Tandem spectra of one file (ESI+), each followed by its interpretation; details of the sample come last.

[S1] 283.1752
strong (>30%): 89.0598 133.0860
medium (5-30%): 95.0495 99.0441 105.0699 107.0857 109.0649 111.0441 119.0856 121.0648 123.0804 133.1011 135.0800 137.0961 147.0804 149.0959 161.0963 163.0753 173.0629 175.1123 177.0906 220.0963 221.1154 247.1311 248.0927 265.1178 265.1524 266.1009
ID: Low-mass fragments fit 133.0860 C6H13O3+, 89.0598 C4H9O2+. Commonly read as 133.0860 (polyethylene glycol unit), 89.0598 (polyethylene glycol unit), though other structures fit. Ranked ion formulas (unconfirmed): C12H27O7+, score 0.27. Eluted at 3.0 min.

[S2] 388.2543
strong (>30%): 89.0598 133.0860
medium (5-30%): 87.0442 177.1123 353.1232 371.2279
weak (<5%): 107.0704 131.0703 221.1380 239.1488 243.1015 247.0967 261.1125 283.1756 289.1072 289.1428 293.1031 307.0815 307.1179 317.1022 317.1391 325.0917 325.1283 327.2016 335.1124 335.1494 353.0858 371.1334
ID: Likely Octaethylene glycol, OCCOCCOCCOCCOCCOCCOCCOCCO (C16H34O9, [M+NH4]+). Likely class: Organooxygen compounds. (p = 0.89). Eluted at 3.3 min.
Peak assignments: 87.0442: C4H7O2+; 89.0598: C4H9O2+ (piece *CCOCCO); 133.0860: C6H13O3+ (piece *CCOCCOCCO); 177.1123: C8H17O4+ (piece *CCOCCOCCOCCO); 371.2279: C16H35O9+ (NH3 lost)
Possible structures for C16H34O9 [M+NH4]+ (probability): Octaethylene glycol, OCCOCCOCCOCCOCCOCCOCCOCCO (0.89); something else (0.11)

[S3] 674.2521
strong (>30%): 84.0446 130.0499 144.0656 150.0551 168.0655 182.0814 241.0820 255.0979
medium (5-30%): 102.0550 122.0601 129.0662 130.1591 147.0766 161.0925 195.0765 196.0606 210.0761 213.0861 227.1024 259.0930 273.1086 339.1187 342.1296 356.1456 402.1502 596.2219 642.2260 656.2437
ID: Likely formula C27H39N5O15 ([M+H]+, ion C27H40N5O15+). (p = 0.75). Eluted at 2.8 min.
Peak assignments: 84.0446: C4H6NO+; 102.0550: C4H8NO2+; 122.0601: C7H8NO+; 129.0662: C5H9N2O2+; 130.0499: C5H8NO3+; 130.1591: C8H20N+; 144.0656: C6H10NO3+; 147.0766: C5H11N2O3+; 150.0551: C8H8NO2+; 161.0925: C6H13N2O3+; 168.0655: C8H10NO3+; 182.0814: C9H12NO3+; 195.0765: C9H11N2O3+; 196.0606: C9H10NO4+; 210.0761: C10H12NO4+; 213.0861: C7H11N5O3+•; 227.1024: C10H15N2O4+; 241.0820: C10H13N2O5+; 255.0979: C11H15N2O5+; 259.0930: C10H15N2O6+; 273.1086: C11H17N2O6+; 339.1187: C15H19N2O7+; 342.1296: C14H20N3O7+; 356.1456: C15H22N3O7+; 402.1502: C16H24N3O9+; 642.2260: C26H36N5O14+ (CH4O lost)

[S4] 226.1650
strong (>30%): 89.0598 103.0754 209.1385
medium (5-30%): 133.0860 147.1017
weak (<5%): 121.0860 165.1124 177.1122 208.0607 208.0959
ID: Likely COCCOCCOCCOCCO (C9H20O5, [M+NH4]+). Likely class: Organooxygen compounds. (p = 0.81). Eluted at 2.8 min.
Peak assignments: 89.0598: C4H9O2+ (C5H15NO3 lost); 103.0754: C5H11O2+ (piece *CCOCCOC); 133.0860: C6H13O3+ (C3H11NO2 lost); 147.1017: C7H15O3+ (piece *CCOCCOCCOC); 209.1385: C9H21O5+ (NH3 lost)
Possible structures for C9H20O5 [M+NH4]+ (probability): COCCOCCOCCOCCO (0.81); something else (0.19)

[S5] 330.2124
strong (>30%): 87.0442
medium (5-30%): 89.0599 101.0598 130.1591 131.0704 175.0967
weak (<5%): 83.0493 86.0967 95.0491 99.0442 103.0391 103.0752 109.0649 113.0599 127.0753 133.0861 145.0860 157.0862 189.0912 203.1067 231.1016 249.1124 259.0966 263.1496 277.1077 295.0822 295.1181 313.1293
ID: Likely formula C13H28O8 ([M+NH4]+, ion C13H32NO8+). A better scan would help confirm this. (p = 0.75). Eluted at 3.1 min.
Peak assignments: 87.0442: C4H7O2+; 89.0599: C4H9O2+; 101.0598: C5H9O2+; 131.0704: C6H11O3+ (C7H21NO5 lost); 175.0967: C8H15O4+ (C5H17NO4 lost); 263.1496: C12H23O6+ (CH9NO2 lost)

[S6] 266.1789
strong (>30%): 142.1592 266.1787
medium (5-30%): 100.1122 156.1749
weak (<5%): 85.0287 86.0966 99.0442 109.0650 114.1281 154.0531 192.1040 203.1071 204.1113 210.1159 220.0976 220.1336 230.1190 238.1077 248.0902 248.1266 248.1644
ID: Likely formula C12H27NO3S ([M+H]+, ion C12H28NO3S+). (p = 0.77). Eluted at 3.4 min.
Peak assignments: 86.0966: C5H12N+ (C7H16O3S lost); 99.0442: C5H7O2+ (C7H21NOS lost); 100.1122: C6H14N+ (C6H14O3S lost); 142.1592: C9H20N+ (C3H8O3S lost); 156.1749: C10H22N+ (C2H6O3S lost); 210.1159: C8H20NO3S+ (C4H8 lost); 266.1787: C12H28NO3S+ (precursor)

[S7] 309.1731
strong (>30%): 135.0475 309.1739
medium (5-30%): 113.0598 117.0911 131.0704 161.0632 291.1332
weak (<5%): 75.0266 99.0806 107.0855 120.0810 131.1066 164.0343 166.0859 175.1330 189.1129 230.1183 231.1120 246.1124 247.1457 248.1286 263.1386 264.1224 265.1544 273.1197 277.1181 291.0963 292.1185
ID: Ion formula probably C14H29O5S+. (p = 0.59). Eluted at 3.1 min.
Peak assignments: 113.0598: C6H9O2+ (C8H20O3S lost); 117.0911: C6H13O2+ (C8H16O3S lost); 131.0704: C6H11O3+ (C8H18O2S lost); 135.0475: C5H11O2S+ (C9H18O3 lost); 161.0632: C7H13O2S+ (C7H16O3 lost); 309.1739: C14H29O5S+ (precursor)

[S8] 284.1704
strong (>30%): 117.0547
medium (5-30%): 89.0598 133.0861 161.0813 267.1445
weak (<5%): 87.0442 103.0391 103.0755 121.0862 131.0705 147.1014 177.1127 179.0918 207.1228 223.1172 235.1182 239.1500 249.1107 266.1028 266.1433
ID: [M+NH4]+ of C11H22O7; best candidate, uncertain: COC(=O)COCCOCCOCCOCCO. Likely class: Carboxylic acids and derivatives. (p = 0.69). Eluted at 3.3 min.
Peak assignments: 89.0598: C4H9O2+ (C7H17NO5 lost); 117.0547: C5H9O3+ (C6H17NO4 lost); 133.0861: C6H13O3+ (C5H13NO4 lost); 267.1445: C11H23O7+ (NH3 lost)
Possible structures for C11H22O7 [M+NH4]+ (probability): COC(=O)COCCOCCOCCOCCO (0.69); something else (0.31)

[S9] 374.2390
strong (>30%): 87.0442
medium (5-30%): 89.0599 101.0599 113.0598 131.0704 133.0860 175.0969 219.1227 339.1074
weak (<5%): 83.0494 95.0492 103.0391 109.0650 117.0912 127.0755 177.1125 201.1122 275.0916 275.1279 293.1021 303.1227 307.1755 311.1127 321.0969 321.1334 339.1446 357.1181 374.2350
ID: Likely formula C15H32O9 ([M+NH4]+, ion C15H36NO9+). Likely class: Organooxygen compounds. A better scan would help confirm this. (p = 0.87). Eluted at 3.5 min.
Peak assignments: 87.0442: C4H7O2+; 89.0599: C4H9O2+; 101.0599: C5H9O2+; 103.0391: C4H7O3+; 113.0598: C6H9O2+; 127.0755: C7H11O2+; 131.0704: C6H11O3+; 133.0860: C6H13O3+; 175.0969: C8H15O4+ (C7H21NO5 lost); 307.1755: C14H27O7+ (CH9NO2 lost); 374.2350: C15H36NO9+ (precursor)
Possible structures for C15H32O9 [M+NH4]+ (probability): OCCOCCOCCOCCOCCOCCOCC(O)CO (0.13); something else (0.87)

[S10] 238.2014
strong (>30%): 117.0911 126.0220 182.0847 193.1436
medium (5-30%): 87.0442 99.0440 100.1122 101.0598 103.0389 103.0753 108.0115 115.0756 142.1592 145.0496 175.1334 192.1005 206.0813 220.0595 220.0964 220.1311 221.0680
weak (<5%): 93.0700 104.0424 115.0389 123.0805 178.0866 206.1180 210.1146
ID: Ion formula probably C11H28NO4+. A better scan would help confirm this. Eluted at 3.3 min.

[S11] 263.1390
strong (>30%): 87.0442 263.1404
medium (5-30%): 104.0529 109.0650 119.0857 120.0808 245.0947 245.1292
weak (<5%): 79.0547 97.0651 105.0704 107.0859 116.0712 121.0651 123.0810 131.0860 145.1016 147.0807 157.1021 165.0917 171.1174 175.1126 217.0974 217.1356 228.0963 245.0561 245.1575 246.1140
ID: Ion formula probably C14H19N2O3+. (p = 0.84). Eluted at 2.9 min.
Peak assignments: 79.0547: C6H7+ (C8H12N2O3 lost); 87.0442: C4H7O2+ (C10H12N2O lost); 97.0651: C6H9O+ (C8H10N2O2 lost); 105.0704: C8H9+ (C6H10N2O3 lost); 107.0859: C8H11+ (C6H8N2O3 lost); 109.0650: C7H9O+ (C7H10N2O2 lost); 116.0712: C5H10NO2+ (C9H9NO lost); 119.0857: C9H11+ (C5H8N2O3 lost); 120.0808: C8H10N+ (C6H9NO3 lost); 121.0651: C8H9O+ (C6H10N2O2 lost); 123.0810: C8H11O+ (C6H8N2O2 lost); 131.0860: C10H11+ (C4H8N2O3 lost); 145.1016: C11H13+ (C3H6N2O3 lost); 147.0807: C10H11O+ (C4H8N2O2 lost); 157.1021: C12H13+ (C2H6N2O3 lost); 165.0917: C10H13O2+ (C4H6N2O lost); 171.1174: C13H15+ (CH4N2O3 lost); 175.1126: C12H15O+ (C2H4N2O2 lost); 217.0974: C12H13N2O2+ (C2H6O lost); 245.1292: C14H17N2O2+ (H2O lost); 263.1404: C14H19N2O3+ (precursor)
Possible structures for C14H18N2O3 [M+H]+ (probability): Prolylyphenylalanine, O=C(O)C(Cc1ccccc1)NC(=O)C1CCCN1 (0.10); something else (0.90)

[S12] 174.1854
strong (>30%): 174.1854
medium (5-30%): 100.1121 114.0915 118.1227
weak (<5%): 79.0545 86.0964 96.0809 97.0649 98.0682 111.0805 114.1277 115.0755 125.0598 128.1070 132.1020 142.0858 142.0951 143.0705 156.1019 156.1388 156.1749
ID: Likely formula C10H23NO ([M+H]+, ion C10H24NO+). Eluted at 3.5 min.

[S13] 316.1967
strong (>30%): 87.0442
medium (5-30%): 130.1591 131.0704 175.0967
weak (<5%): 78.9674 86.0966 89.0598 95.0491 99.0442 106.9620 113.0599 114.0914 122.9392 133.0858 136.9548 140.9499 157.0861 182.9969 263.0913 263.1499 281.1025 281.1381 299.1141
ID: Ion formula probably C12H30NO8+. (p = 0.58). Eluted at 2.8 min.
Peak assignments: 87.0442: C4H7O2+; 131.0704: C6H11O3+ (C6H19NO5 lost); 263.1499: C12H23O6+ (2 H2O + NH3 lost)
Possible structures for C12H26O8 [M+NH4]+ (probability): OCCOCCOCCOCC(O)OCCOCCO (0.13); OCCOCCOCCOCCOCCOCC(O)O (0.07); OCCOCCOCCOOCCOCCOCCO (0.05); OCCOCCOCCOCCOCCOCCOO (0.03); something else (0.72)

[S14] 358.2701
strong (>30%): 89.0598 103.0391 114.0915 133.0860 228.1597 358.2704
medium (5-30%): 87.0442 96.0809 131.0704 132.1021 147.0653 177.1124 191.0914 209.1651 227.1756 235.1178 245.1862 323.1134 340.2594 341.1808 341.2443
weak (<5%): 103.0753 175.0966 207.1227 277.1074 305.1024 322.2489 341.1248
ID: [M+H]+ of C18H35N3O4; best candidate, uncertain: 6-[6-(6-aminohexanoylamino)hexanoylamino]hexanoic acid, NCCCCCC(=O)NCCCCCC(=O)NCCCCCC(=O)O. (p = 0.66). Eluted at 3.3 min.
Peak assignments: 87.0442: C4H7O2+; 96.0809: C6H10N+; 103.0391: C4H7O3+; 103.0753: C5H11O2+; 114.0915: C6H12NO+; 131.0704: C6H11O3+; 132.1021: C6H14NO2+; 147.0653: C6H11O4+; 175.0966: C8H15O4+ (C10H21N3 lost); 209.1651: C12H21N2O+ (C6H15NO3 lost); 227.1756: C12H23N2O2+ (C6H13NO2 lost); 228.1597: C12H22NO3+ (C6H14N2O lost); 245.1862: C12H25N2O3+ (C6H11NO lost); 322.2489: C18H32N3O2+ (2 H2O lost); 340.2594: C18H34N3O3+ (H2O lost); 341.2443: C18H33N2O4+ (NH3 lost); 358.2704: C18H36N3O4+ (precursor)
Possible structures for C18H35N3O4 [M+H]+ (probability): 6-[6-(6-aminohexanoylamino)hexanoylamino]hexanoic acid, NCCCCCC(=O)NCCCCCC(=O)NCCCCCC(=O)O (0.66); something else (0.34)

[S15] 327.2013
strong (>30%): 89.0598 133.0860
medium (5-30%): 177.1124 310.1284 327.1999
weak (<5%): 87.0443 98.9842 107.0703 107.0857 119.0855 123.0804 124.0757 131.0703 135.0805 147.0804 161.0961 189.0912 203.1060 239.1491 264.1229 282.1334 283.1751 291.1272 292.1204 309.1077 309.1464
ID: Tentatively heptaethylene glycol, OCCOCCOCCOCCOCCOCCOCCO or a related isomer (C14H30O8, [M+H]+). (p = 0.69). Eluted at 3.1 min.
Peak assignments: 89.0598: C4H9O2+; 133.0860: C6H13O3+ (C8H18O5 lost); 177.1124: C8H17O4+ (C6H14O4 lost); 327.1999: C14H31O8+ (precursor)
Possible structures for C14H30O8 [M+H]+ (probability): heptaethylene glycol, OCCOCCOCCOCCOCCOCCOCCO (0.14); something else (0.86)

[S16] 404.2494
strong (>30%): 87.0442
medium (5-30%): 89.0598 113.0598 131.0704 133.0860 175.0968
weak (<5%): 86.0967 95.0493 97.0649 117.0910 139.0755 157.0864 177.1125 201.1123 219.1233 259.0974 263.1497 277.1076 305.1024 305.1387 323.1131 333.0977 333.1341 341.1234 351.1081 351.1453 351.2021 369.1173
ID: Ion formula probably C16H38NO10+. This ion alone may not settle the call. (p = 0.89). Eluted at 3.4 min.
Peak assignments: 87.0442: C4H7O2+; 89.0598: C4H9O2+; 113.0598: C6H9O2+; 131.0704: C6H11O3+; 133.0860: C6H13O3+; 175.0968: C8H15O4+; 351.2021: C16H31O8+ (2 H2O + NH3 lost)

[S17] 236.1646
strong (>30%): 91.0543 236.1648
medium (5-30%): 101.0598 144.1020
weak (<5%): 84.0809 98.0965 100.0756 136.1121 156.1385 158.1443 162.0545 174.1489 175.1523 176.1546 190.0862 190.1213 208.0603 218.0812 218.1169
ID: Likely formula C14H22NO2 ([M]+, ion C14H22NO2+). (p = 0.70). Eluted at 2.9 min.
Peak assignments: 91.0543: C7H7+ (C7H15NO2 lost); 101.0598: C5H9O2+ (C9H13N lost); 136.1121: C9H14N+ (C5H8O2 lost); 144.1020: C7H14NO2+ (C7H8 lost); 236.1648: C14H22NO2+ (precursor)
Possible structures for C14H22NO2 [M]+ (probability): C[N+](C)(CCCCC(=O)O)Cc1ccccc1 (in silico) (0.17); something else (0.83)

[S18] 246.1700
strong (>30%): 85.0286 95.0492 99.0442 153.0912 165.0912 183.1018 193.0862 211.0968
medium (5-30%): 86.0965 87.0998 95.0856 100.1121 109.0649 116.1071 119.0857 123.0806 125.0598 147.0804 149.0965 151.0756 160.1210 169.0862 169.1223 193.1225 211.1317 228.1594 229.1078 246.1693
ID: Ion formula C12H24NO4+; adduct and structure open. (p = 0.97). Eluted at 3.3 min.
Peak assignments: 85.0286: C4H5O2+ (C8H19NO2 lost); 95.0492: C6H7O+ (C6H17NO3 lost); 95.0856: C7H11+ (C5H13NO4 lost); 99.0442: C5H7O2+ (C7H17NO2 lost); 109.0649: C7H9O+ (C5H15NO3 lost); 119.0857: C9H11+ (C3H13NO4 lost); 123.0806: C8H11O+ (C4H13NO3 lost); 125.0598: C7H9O2+ (C5H15NO2 lost); 147.0804: C10H11O+ (C2H13NO3 lost); 149.0965: C10H13O+ (C2H11NO3 lost); 151.0756: C9H11O2+ (C3H13NO2 lost); 153.0912: C9H13O2+ (C3H11NO2 lost); 165.0912: C10H13O2+ (C2H11NO2 lost); 169.0862: C9H13O3+ (C3H11NO lost); 169.1223: C10H17O2+ (C2H7NO2 lost); 183.1018: C10H15O3+ (C2H9NO lost); 193.1225: C12H17O2+ (2 H2O + NH3 lost); 228.1594: C12H22NO3+ (H2O lost); 246.1693: C12H24NO4+ (precursor)

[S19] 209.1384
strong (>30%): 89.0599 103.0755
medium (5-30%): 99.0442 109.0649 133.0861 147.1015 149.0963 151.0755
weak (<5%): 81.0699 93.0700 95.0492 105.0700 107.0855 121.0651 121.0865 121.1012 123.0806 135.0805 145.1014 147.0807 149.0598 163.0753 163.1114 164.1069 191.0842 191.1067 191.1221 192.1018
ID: Likely COCCOCCOCCOCCO (C9H20O5, [M+H]+). Likely class: Organooxygen compounds. (p = 0.80). Eluted at 2.8 min.
Peak assignments: 89.0599: C4H9O2+ (C5H12O3 lost); 99.0442: C5H7O2+ (C4H14O3 lost); 103.0755: C5H11O2+ (piece *CCOCCOC); 109.0649: C7H9O+ (C2H12O4 lost); 133.0861: C6H13O3+ (C3H8O2 lost); 147.1015: C7H15O3+ (piece *CCOCCOCCOC)
Possible structures for C9H20O5 [M+H]+ (probability): COCCOCCOCCOCCO (0.80); something else (0.20)

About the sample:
Source given for the study: environmental samples
Mass spectrometer: Q Exactive
Study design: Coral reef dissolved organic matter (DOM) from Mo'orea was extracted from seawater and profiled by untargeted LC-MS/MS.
Method: Q Exactive LC-MS/MS, PPL extract
Material: seawater DOM (PPL extract)
Setting: coral reef, Mo'orea
Dataset: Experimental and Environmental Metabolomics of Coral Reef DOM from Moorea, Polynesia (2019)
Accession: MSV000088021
